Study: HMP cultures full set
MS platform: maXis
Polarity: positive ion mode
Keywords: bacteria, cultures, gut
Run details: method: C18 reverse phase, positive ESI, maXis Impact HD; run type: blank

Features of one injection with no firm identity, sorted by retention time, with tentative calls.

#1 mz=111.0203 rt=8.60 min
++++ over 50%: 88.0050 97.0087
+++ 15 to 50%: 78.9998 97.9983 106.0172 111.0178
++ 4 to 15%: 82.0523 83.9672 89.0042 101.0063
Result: Best ion formula, uncertain: C2H8O3P+. A better scan would help confirm this. Much of the strong signal is not assigned to this ion.

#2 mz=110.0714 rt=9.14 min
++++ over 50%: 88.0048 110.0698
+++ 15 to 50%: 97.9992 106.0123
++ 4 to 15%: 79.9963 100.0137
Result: Best ion formula, uncertain: C5H8N3+.

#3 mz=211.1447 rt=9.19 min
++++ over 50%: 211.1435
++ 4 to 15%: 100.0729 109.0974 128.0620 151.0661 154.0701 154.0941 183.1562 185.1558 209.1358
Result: Best ion formula, uncertain: C11H19N2O2+. A better scan would help confirm this.

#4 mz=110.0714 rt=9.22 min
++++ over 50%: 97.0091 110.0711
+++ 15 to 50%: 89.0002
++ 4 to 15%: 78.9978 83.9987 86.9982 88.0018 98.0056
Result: Ion C5H8N3+, likely [M+H]+ of C5H7N3; structure open.

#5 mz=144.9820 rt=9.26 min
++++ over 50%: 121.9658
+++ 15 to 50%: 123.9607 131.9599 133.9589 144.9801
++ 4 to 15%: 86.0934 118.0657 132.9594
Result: Likely inorganic or metal-containing ion. Estimated probability 0.80.

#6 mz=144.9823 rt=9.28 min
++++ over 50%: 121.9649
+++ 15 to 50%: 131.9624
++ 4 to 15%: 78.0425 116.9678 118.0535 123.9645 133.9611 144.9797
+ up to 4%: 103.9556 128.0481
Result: Likely inorganic or metal-containing ion. Estimated probability 0.80.

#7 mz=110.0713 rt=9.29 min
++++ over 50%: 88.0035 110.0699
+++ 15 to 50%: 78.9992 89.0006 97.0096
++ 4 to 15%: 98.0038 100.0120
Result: Ion formula C5H8N3+; adduct and structure open. A better scan would help confirm this.

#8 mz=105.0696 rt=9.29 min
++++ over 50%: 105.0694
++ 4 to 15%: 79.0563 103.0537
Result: Ion formula C8H9+; adduct and structure open.

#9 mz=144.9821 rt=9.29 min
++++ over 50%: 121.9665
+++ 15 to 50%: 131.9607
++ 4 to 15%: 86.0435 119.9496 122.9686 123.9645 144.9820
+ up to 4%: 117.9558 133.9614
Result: Likely inorganic or metal-containing ion. Estimated probability 0.80.

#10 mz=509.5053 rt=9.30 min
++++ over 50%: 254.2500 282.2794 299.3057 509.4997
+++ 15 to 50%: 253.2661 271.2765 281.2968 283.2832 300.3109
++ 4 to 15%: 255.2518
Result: Ion formula C32H65N2O2+; adduct and structure open. A better scan would help confirm this.

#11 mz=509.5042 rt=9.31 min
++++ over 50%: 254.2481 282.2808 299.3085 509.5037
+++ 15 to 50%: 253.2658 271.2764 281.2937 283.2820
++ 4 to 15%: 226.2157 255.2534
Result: Ion formula C32H65N2O2+; adduct and structure open. A better scan would help confirm this.

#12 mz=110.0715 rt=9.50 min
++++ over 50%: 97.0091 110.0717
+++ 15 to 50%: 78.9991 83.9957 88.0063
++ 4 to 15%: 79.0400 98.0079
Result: Best ion formula, uncertain: C5H8N3+. A better scan would help confirm this.

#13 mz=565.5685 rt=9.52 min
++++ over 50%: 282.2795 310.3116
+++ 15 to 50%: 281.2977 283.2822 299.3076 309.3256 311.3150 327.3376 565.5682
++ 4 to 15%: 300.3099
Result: Likely N-[2-(hexadecanoylamino)ethyl]octadecanamide, CCCCCCCCCCCCCCCCCC(=O)NCCNC(=O)CCCCCCCCCCCCCCC or a close isomer (C36H72N2O2, [M+H]+). Estimated probability 0.72.
Peak formulas, by exact mass: 565.5682 C36H73N2O2+ precursor | 327.3376 C20H43N2O+ | 310.3116 C20H40NO+ | 309.3256 C20H41N2+ | 282.2795 C18H36NO+
Ranked candidates for C36H72N2O2 [M+H]+: N-[2-(hexadecanoylamino)ethyl]octadecanamide, CCCCCCCCCCCCCCCCCC(=O)NCCNC(=O)CCCCCCCCCCCCCCC (72%) | not listed (28%)

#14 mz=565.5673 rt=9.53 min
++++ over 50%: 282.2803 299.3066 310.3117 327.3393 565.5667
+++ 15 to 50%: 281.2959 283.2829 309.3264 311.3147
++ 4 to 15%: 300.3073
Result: Likely N-[2-(hexadecanoylamino)ethyl]octadecanamide, CCCCCCCCCCCCCCCCCC(=O)NCCNC(=O)CCCCCCCCCCCCCCC or a close isomer (C36H72N2O2, [M+H]+). Likely class: Fatty Acyls. Estimated probability 0.73.
Peak formulas, by exact mass: 565.5667 C36H73N2O2+ precursor | 310.3117 C20H40NO+ | 309.3264 C20H41N2+ | 299.3066 C18H39N2O+ | 282.2803 C18H36NO+ | 281.2959 C18H37N2+
Ranked candidates for C36H72N2O2 [M+H]+: N-[2-(hexadecanoylamino)ethyl]octadecanamide, CCCCCCCCCCCCCCCCCC(=O)NCCNC(=O)CCCCCCCCCCCCCCC (73%) | not listed (27%)

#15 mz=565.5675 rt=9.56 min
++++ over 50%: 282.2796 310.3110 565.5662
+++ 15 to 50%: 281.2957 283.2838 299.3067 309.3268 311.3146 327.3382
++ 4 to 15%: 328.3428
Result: Likely N-[2-(hexadecanoylamino)ethyl]octadecanamide, CCCCCCCCCCCCCCCCCC(=O)NCCNC(=O)CCCCCCCCCCCCCCC or a close isomer (C36H72N2O2, [M+H]+). Likely class: Fatty Acyls. Estimated probability 0.73.
Peak formulas, by exact mass: 565.5662 C36H73N2O2+ precursor | 327.3382 C20H43N2O+ | 310.3110 C20H40NO+ | 309.3268 C20H41N2+ | 299.3067 C18H39N2O+ | 282.2796 C18H36NO+ | 281.2957 C18H37N2+
Ranked candidates for C36H72N2O2 [M+H]+: N-[2-(hexadecanoylamino)ethyl]octadecanamide, CCCCCCCCCCCCCCCCCC(=O)NCCNC(=O)CCCCCCCCCCCCCCC (73%) | not listed (27%)

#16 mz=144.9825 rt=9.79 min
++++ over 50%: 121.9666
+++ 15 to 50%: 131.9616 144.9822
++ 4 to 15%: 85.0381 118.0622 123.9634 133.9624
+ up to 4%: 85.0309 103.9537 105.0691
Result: Likely inorganic or metal-containing ion. Estimated probability 0.80.

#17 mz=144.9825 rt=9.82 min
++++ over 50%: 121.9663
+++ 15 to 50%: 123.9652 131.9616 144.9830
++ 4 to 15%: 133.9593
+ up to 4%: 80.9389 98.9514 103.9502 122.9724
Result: Likely inorganic or metal-containing ion. Estimated probability 0.80.

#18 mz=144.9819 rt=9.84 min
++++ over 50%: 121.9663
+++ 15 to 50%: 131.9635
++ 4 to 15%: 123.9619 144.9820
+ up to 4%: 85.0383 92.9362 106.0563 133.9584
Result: Likely inorganic or metal-containing ion. Estimated probability 0.80.

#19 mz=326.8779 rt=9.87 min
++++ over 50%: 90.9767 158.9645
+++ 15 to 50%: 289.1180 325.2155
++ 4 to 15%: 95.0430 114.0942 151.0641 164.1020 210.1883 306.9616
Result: Likely salt cluster ion: C2H4O4Cl2F3Na3K+. A better scan would help confirm this. Estimated probability 0.95.

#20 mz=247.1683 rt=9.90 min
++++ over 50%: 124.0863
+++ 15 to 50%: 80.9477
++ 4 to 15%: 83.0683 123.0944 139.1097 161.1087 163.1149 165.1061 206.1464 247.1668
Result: Best ion formula, uncertain: C12H19N6+. Estimated probability 0.88.
Peak formulas, by exact mass: 247.1668 C12H19N6+ precursor | 124.0863 C6H10N3+

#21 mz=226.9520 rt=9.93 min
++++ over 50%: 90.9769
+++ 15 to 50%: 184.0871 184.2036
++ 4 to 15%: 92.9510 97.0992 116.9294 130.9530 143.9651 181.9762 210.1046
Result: Likely salt cluster ion: C3HO4F3Na3+. A better scan would help confirm this. Estimated probability 0.94.

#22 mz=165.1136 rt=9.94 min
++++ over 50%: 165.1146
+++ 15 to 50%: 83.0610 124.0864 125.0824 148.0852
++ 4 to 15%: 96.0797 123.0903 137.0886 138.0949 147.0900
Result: Candidate ion formulas, none certain: C8H13N4+ 0.91. If C8H13N4+: peaks explained: 125.0824 C5H9N4+, 124.0864 C6H10N3+, 123.0903 C7H11N2+, 96.0797 C6H10N+, 83.0610 C4H7N2+. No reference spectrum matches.

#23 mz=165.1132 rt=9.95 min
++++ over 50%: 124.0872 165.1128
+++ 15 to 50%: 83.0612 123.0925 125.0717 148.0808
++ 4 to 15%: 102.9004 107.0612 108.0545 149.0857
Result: Best ion formula, uncertain: C8H13N4+. Estimated probability 0.81.
Peak formulas, by exact mass: 165.1128 C8H13N4+ precursor | 124.0872 C6H10N3+ | 123.0925 C7H11N2+ | 108.0545 C5H6N3+ | 107.0612 C6H7N2+ | 83.0612 C4H7N2+

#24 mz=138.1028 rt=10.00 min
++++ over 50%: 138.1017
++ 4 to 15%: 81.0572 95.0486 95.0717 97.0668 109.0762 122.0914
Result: Ion C7H12N3+, likely [M+H]+ of C7H11N3; structure open. Estimated probability 0.86.
Peak formulas, by exact mass: 138.1017 C7H12N3+ precursor | 109.0762 C6H9N2+ | 95.0486 C4H5N3+•
Ranked candidates for C7H11N3 [M+H]+: 3-prop-2-enyl-1,2-dihydropyrimidin-4-imine, C=CCN1CNC=CC1=N (5%) | 2-(4-methylpyridazin-3-yl)ethanamine, Cc1ccnnc1CCN (4%) | 4-(cyclopropylmethyl)-1-methyltriazole, Cn1cc(CC2CC2)nn1 (4%) | not listed (87%)
